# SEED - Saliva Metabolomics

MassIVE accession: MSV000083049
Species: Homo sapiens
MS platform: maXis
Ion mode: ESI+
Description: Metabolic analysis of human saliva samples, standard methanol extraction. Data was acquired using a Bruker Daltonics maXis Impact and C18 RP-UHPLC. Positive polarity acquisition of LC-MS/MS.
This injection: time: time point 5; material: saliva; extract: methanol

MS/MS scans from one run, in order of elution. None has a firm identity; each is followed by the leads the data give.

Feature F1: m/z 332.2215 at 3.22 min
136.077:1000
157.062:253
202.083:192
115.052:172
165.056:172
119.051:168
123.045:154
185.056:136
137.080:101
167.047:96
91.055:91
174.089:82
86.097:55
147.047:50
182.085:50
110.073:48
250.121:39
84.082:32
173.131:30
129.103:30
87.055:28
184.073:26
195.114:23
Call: Ion formula probably C20H30NO3+.

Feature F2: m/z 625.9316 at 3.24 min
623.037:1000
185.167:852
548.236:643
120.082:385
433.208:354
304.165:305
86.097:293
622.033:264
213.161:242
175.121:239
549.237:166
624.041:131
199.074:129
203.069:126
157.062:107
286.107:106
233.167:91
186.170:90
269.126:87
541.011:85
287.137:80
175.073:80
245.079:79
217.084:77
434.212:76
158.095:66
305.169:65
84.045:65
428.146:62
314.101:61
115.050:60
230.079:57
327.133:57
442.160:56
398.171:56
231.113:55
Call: By mass alone: 120.082 C8H10N+, 115.050 C4H7N2O2+, 86.097 C5H12N+, 84.045 C4H6NO+.

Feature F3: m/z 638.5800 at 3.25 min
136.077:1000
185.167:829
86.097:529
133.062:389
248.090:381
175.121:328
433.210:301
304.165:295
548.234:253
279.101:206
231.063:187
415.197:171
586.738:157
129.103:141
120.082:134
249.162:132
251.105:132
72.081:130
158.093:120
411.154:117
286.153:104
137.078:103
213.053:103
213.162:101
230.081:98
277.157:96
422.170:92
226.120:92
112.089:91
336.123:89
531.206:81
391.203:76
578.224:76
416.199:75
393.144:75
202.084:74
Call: By mass alone: 129.103 C6H13N2O+, 86.097 C5H12N+, 72.081 C4H10N+.

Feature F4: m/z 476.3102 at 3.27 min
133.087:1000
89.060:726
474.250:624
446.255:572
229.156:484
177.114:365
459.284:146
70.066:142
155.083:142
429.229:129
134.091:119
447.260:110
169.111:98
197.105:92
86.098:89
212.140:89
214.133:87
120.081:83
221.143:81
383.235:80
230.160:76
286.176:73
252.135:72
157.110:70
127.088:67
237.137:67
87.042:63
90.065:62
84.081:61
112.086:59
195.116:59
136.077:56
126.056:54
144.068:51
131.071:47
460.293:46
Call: Losses from the precursor: NH3 to 459.284. By mass alone: 120.081 C8H10N+, 112.086 C5H10N3+, 89.060 C4H9O2+, 84.081 C5H10N+, 70.066 C4H8N+.

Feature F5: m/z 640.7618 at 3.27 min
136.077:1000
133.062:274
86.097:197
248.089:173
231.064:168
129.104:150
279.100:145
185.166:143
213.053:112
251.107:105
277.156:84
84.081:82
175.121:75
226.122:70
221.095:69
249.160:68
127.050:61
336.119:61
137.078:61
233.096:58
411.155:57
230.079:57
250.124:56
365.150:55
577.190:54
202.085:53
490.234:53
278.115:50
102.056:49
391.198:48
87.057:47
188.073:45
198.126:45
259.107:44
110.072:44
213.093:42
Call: By mass alone: 127.050 C5H7N2O2+, 84.081 C5H10N+.

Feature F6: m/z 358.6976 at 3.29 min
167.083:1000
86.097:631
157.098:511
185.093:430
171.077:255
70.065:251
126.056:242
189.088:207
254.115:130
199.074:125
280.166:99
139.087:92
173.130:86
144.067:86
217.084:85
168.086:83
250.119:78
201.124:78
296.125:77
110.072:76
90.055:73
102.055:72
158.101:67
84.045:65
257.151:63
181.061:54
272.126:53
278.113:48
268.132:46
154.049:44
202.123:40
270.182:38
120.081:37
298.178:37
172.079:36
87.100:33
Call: By mass alone: 139.087 C7H11N2O+, 126.056 C6H8NO2+, 102.055 C4H8NO2+, 90.055 C3H8NO2+, 86.097 C5H12N+, 84.045 C4H6NO+, 70.065 C4H8N+.

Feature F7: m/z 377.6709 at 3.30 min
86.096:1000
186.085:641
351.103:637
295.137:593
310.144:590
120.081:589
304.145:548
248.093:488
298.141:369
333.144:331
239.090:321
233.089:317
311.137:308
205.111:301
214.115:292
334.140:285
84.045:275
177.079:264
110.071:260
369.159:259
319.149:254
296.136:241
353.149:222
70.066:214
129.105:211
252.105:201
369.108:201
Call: By mass alone: 120.081 C8H10N+, 86.096 C5H12N+, 84.045 C4H6NO+, 70.066 C4H8N+.

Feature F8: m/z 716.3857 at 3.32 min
298.178:1000 C15H20N7+
280.168:827
496.243:823
185.094:682
383.159:657
500.310:604
167.082:577 C8H11N2O2+
514.254:574 C24H38N2O10+•
365.148:506
627.338:455
478.232:320
411.262:297
157.098:254 C7H13N2O2+
497.246:251
401.169:244 C18H27NO9+•
383.268:241
609.327:223 C28H45N6O9+
628.341:216
468.247:207
716.385:197 precursor
299.181:187
86.097:184 C5H12N+
501.314:182
486.259:181
296.127:167 C14H14N7O+
515.255:165
217.084:157 C9H9N6O+
270.183:157
384.162:140
199.182:138
281.173:133
450.236:128 C21H32N5O6+
202.120:121
227.177:120
203.140:119 C9H19N2O3+
252.172:110 C13H22N3O2+
Call: Ion C31H54N7O12+, likely [M+H]+ of C31H53N7O12; structure open.

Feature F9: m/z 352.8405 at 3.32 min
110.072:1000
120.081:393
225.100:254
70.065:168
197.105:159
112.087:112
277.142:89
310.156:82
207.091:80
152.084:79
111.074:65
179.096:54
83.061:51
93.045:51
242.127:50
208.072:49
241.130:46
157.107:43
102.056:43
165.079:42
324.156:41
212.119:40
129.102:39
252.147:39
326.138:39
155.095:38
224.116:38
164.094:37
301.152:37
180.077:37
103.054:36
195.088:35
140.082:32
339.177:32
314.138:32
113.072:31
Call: By mass alone: 120.081 C8H10N+, 112.087 C5H10N3+, 93.045 C5H5N2+, 83.061 C4H7N2+, 70.065 C4H8N+.

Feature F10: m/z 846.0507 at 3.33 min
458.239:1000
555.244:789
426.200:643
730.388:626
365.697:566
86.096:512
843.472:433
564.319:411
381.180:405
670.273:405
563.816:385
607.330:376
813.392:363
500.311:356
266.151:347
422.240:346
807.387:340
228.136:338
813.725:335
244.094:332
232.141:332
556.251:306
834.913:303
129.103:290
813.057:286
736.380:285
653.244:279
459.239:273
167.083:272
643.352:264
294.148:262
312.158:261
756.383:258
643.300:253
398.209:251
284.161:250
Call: By mass alone: 129.103 C6H13N2O+, 86.096 C5H12N+.

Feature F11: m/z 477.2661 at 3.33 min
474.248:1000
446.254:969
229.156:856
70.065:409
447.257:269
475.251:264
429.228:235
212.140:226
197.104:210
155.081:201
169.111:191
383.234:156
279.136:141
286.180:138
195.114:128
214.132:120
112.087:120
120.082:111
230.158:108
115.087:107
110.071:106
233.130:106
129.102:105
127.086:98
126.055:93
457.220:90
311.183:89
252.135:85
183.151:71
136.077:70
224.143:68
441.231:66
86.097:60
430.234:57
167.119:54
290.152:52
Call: By mass alone: 167.119 C9H15N2O+, 129.102 C6H13N2O+, 126.055 C6H8NO2+, 115.087 C5H11N2O+, 112.087 C5H10N3+, 110.071 C5H8N3+, 86.097 C5H12N+, 70.065 C4H8N+.

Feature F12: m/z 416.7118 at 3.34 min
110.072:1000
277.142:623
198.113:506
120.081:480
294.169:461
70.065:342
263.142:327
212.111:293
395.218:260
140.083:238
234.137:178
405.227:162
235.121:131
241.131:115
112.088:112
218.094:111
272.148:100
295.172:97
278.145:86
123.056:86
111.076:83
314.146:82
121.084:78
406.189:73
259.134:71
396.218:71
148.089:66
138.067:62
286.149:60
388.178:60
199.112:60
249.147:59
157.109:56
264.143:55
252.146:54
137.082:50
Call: By mass alone: 123.056 C6H7N2O+, 120.081 C8H10N+, 70.065 C4H8N+.

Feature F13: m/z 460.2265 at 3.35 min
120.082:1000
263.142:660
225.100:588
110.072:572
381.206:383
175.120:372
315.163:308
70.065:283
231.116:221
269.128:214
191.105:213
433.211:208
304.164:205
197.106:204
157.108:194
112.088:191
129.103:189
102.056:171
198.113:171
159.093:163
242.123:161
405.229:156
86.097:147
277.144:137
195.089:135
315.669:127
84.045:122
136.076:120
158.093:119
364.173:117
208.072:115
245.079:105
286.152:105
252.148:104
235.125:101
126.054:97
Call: By mass alone: 159.093 C10H11N2+, 158.093 C6H12N3O2+, 157.108 C6H13N4O+, 136.076 C8H10NO+, 84.045 C4H6NO+, 70.065 C4H8N+.

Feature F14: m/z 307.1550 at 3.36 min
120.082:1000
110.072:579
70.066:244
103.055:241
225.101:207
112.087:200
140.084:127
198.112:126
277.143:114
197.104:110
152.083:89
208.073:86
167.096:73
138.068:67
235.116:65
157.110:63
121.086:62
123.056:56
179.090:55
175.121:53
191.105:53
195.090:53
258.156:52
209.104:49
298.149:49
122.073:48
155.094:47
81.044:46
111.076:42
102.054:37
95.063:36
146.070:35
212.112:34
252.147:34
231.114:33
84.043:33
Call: By mass alone: 123.056 C6H7N2O+, 120.082 C8H10N+, 112.087 C5H10N3+, 110.072 C5H8N3+, 103.055 C8H7+, 70.066 C4H8N+.

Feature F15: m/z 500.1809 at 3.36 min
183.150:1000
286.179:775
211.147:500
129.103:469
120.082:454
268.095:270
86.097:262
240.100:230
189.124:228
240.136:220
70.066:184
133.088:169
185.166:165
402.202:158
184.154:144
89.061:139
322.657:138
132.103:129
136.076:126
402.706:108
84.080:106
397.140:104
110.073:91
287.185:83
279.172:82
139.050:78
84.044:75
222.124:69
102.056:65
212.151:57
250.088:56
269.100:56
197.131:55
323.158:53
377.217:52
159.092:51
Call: Losses from the precursor: H3PO4 to 402.202. By mass alone: 159.092 C10H11N2+, 136.076 C8H10NO+, 132.103 C6H14NO2+, 86.097 C5H12N+, 84.080 C5H10N+, 70.066 C4H8N+.

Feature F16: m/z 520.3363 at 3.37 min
133.087:1000
89.060:888 C4H9O2+
177.113:339 C8H17O4+
129.103:179
110.073:103
503.307:101 C22H47O12+
84.082:72
221.140:72
70.065:66
134.089:61
131.072:60
186.125:55
504.305:55
120.082:54
188.074:54
235.121:52
84.043:47
90.064:46
86.097:40
265.168:39
187.146:38
178.117:36
187.107:36
421.177:34
136.077:31
199.112:31
399.215:31
159.098:29
117.091:29
143.120:28
227.106:28
355.172:28
133.062:27
102.056:27
214.124:27
175.093:27
Call: Ion formula probably C22H50NO12+. This scan alone may not settle the call.
